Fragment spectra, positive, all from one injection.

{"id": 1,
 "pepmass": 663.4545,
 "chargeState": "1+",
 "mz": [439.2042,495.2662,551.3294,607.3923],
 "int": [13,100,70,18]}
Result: Tentatively Tris(2,4-di-tert-butylphenyl)phosphate, CC(C)(C)c1ccc(OP(=O)(Oc2ccc(C(C)(C)C)cc2C(C)(C)C)Oc2ccc(C(C)(C)C)cc2C(C)(C)C)c(C(C)(C)C)c1 (C42H63O4P, [M+H]+). Eluted at 88.7 min.
Possible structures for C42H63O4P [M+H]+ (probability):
- Tris(2,4-di-tert-butylphenyl)phosphate, CC(C)(C)c1ccc(OP(=O)(Oc2ccc(C(C)(C)C)cc2C(C)(C)C)Oc2ccc(C(C)(C)C)cc2C(C)(C)C)c(C(C)(C)C)c1 (54%)
- tris(3,5-ditert-butylphenyl) phosphate, CC(C)(C)c1cc(OP(=O)(Oc2cc(C(C)(C)C)cc(C(C)(C)C)c2)Oc2cc(C(C)(C)C)cc(C(C)(C)C)c2)cc(C(C)(C)C)c1 (4%)
- something else (42%)
Fragment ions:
- 439.2042 C26H32O4P+
- 495.2662 C30H40O4P+ (C12H24 lost)
- 551.3294 C34H48O4P+ (C8H16 lost)
- 607.3923 C38H56O4P+ (C4H8 lost)

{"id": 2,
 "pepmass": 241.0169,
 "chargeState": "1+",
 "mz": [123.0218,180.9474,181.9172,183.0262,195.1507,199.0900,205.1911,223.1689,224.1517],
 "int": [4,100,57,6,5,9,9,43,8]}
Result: Reads as inorganic or metal-containing ion. Eluted at 88.7 min.

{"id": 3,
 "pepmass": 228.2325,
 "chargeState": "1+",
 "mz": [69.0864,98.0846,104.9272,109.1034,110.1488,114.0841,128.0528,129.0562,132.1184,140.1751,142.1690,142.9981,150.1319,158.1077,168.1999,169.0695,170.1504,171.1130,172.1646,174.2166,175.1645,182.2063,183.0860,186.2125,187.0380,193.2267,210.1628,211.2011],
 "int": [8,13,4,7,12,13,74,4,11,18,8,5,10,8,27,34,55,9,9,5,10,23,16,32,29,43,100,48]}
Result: Tentative composition C14H30NO+. This spectrum alone may not be enough to confirm it. Much of the strong signal is not assigned to this ion. Eluted at 88.8 min.

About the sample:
Organism or sample type: Homo sapiens
Acquired on: LTQ Orbitrap Velos
Sample: treatment: mock infection; time: 12 hours; material: Calu-3 2B4 cells; method: lipidomics, positive mode
Dataset: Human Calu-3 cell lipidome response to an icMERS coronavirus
